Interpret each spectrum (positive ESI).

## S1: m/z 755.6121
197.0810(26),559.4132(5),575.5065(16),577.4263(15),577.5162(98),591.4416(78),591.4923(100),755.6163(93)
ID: Ion formula probably C46H84NaO6+. Another ion of the same compound would help confirm this. RT 563 s.

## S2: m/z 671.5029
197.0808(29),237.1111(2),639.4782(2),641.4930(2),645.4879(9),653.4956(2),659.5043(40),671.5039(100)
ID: Tentative formulas, best first: C45H67O4+ (score 0.65, explains 91%). The first would be C45H66O4 as [M+H]+. Assuming C45H67O4+: peaks explained: 653.4956 C45H65O3+, 645.4879 C43H65O4+, 641.4930 C44H65O3+, 639.4782 C44H63O3+, 237.1111 C13H17O4+, 197.0808 C10H13O4+. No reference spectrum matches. RT 566 s.

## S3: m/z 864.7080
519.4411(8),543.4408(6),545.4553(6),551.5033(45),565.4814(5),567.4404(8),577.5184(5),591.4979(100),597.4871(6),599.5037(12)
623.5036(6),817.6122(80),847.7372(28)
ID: Ion formula probably C55H94NO6+. RT 567 s.
Assigned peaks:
- 519.4411: C33H59O4+
- 543.4408: C35H59O4+
- 545.4553: C35H61O4+
- 551.5033: C35H67O4+
- 565.4814: C35H65O5+
- 567.4404: C37H59O4+
- 577.5184: C37H69O4+
- 591.4979: C37H67O5+
- 597.4871: C39H65O4+
- 599.5037: C39H67O4+
- 623.5036: C41H67O4+

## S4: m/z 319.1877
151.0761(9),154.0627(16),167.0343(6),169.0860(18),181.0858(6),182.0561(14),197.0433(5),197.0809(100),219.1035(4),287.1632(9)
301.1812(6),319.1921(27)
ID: Ion formula probably C17H28NaO4+. Confidence 0.54. RT 568 s.
Assigned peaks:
- 151.0761: C9H11O2+
- 154.0627: C8H10O3+•
- 169.0860: C9H13O3+
- 181.0858: C10H13O3+
- 197.0809: C10H13O4+
- 287.1632: C16H24NaO3+ (loss of CH4O)

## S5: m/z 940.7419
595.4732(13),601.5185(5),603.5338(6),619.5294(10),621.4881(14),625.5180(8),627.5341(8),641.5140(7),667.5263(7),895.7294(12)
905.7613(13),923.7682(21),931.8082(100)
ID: Ion formula probably C61H98NO6+. RT 575 s.

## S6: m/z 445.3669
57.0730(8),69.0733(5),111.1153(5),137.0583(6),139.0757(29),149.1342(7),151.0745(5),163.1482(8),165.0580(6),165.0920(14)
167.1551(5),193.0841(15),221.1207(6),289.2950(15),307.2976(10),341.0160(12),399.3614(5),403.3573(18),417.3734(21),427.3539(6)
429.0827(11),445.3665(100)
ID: Ion formula probably C29H49O3+. RT 575 s.

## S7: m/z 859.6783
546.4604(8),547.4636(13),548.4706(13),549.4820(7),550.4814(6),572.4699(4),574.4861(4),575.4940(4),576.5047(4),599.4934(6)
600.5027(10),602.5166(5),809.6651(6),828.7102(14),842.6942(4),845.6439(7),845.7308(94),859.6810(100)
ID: Ion formula probably C54H92NaO6+. Another ion of the same compound would help confirm this. Some main peaks are unassigned, so the spectrum may be mixed. RT 584 s.

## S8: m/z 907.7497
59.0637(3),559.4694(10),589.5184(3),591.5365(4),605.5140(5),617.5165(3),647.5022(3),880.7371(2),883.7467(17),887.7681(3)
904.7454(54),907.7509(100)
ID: Ion formula probably C57H99N2O6+. Another ion of the same compound would help confirm this. RT 584 s.

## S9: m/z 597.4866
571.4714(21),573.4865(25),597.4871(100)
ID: Tentative formulas, best first: C39H65O4+ (score 0.65, explains 94%). The first would be C39H64O4 as [M+H]+. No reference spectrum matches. RT 585 s.

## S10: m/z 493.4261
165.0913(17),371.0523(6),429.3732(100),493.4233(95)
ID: Tentative formulas, best first: C31H57O4+ (score 0.76, explains 52%). The first would be C31H56O4 as [M+H]+. Assuming C31H57O4+: main product ions: 429.3732 C29H49O2+, 165.0913 C10H13O2+. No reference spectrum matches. RT 588 s.

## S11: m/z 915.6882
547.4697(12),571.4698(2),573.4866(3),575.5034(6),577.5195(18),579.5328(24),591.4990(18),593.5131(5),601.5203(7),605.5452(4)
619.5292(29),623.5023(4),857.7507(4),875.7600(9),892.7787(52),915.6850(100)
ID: Ion formula probably C57H96KO6+. Another ion of the same compound would help confirm this. Confidence 0.79. RT 592 s.
Assigned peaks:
- 547.4697: C35H63O4+
- 571.4698: C37H63O4+
- 573.4866: C37H65O4+
- 575.5034: C37H67O4+
- 577.5195: C37H69O4+
- 579.5328: C37H71O4+
- 591.4990: C37H67O5+
- 593.5131: C37H69O5+
- 601.5203: C39H69O4+
- 605.5452: C41H74K+
- 619.5292: C39H71O5+
- 915.6850: C57H96KO6+ (precursor)

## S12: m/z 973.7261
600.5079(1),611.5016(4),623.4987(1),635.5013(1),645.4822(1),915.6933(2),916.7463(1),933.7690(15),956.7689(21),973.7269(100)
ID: Ion formula probably C63H98NaO6+. A better scan would help confirm this. RT 592 s.

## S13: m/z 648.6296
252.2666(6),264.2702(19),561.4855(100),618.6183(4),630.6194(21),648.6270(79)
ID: Ion formula probably C42H82NO3+. RT 593 s.

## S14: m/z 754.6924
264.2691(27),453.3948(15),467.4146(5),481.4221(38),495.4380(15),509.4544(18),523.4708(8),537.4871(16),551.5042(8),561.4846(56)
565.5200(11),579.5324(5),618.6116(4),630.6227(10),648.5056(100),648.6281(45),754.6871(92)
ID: Ion formula C46H92NO6+; adduct and structure open. RT 593 s.

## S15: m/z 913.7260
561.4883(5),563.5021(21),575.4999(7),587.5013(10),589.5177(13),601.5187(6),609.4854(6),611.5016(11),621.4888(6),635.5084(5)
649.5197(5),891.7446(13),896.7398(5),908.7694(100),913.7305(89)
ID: Ion formula probably C58H98NaO6+. RT 604 s.

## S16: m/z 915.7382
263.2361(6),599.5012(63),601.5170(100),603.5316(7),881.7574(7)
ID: Ion formula probably C58H100NaO6+. RT 611 s.

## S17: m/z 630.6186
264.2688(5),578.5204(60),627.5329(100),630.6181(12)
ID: Ion formula probably C42H80NO2+. Some main peaks are unassigned, so the spectrum may be mixed. RT 616 s.

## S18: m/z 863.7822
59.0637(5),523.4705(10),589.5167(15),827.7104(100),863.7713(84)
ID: Ion formula probably C53H103N2O6+. Another ion of the same compound would help confirm this. RT 618 s.

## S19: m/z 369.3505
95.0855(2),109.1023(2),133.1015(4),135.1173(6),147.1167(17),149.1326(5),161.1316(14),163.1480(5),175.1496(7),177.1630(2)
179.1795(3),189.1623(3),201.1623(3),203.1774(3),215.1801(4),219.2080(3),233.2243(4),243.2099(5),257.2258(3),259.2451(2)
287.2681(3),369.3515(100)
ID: [M+H-H2O]+ of C27H46O; a weak lead is Cholesterol, CC(C)CCCC(C)C1CCC2C3CC=C4CC(O)CCC4(C)C3CCC12C or something close to it. Class: Steroids and steroid derivatives. Confidence 0.60. RT 630 s.
Ranked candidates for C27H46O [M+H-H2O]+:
- 40% Cholesterol, CC(C)CCCC(C)C1CCC2C3CC=C4CC(O)CCC4(C)C3CCC12C
- 60% other
Assigned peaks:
- 95.0855: C7H11+
- 133.1015: C10H13+
- 135.1173: C10H15+
- 147.1167: C11H15+
- 149.1326: C11H17+
- 161.1316: C12H17+
- 163.1480: C12H19+
- 177.1630: C13H21+
- 179.1795: C13H23+
- 215.1801: C16H23+
- 243.2099: C18H27+
- 257.2258: C19H29+
- 369.3515: C27H45+ (precursor)

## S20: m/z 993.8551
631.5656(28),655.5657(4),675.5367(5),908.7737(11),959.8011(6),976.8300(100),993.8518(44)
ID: Ion formula probably C63H113N2O6+. Another ion of the same compound would help confirm this. Confidence 0.87. RT 632 s.
Assigned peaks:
- 908.7737: C58H102NO6+ (loss of C5H11N)
- 976.8300: C63H110NO6+ (loss of NH3)
- 993.8518: C63H113N2O6+ (precursor)

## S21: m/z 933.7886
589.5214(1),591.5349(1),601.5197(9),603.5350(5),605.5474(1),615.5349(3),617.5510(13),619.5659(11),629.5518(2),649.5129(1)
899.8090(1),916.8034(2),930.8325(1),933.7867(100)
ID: Ion formula probably C59H106NaO6+. Class: Glycerolipids. Confidence 0.64. RT 642 s.
Assigned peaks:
- 589.5214: C38H69O4+
- 933.7867: C59H106NaO6+ (precursor)

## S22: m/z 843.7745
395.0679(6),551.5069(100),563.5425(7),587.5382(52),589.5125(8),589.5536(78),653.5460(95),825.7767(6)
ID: Ion formula probably C55H103O5+. A better scan would help confirm this. Confidence 0.77. RT 646 s.
Assigned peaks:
- 551.5069: C35H67O4+
- 563.5425: C37H71O3+
- 587.5382: C39H71O3+
- 589.5536: C39H73O3+

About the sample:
Species: Rattus norvegicus
Preparation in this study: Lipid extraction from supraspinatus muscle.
Health: rotator cuff tear
Setting: left shoulder
Time: 30 days after surgery
Material: supraspinatus muscle
Dataset: Metabolomics Workbench ST000666 - GNPS - Rat Rotator Cuff Lipidomics
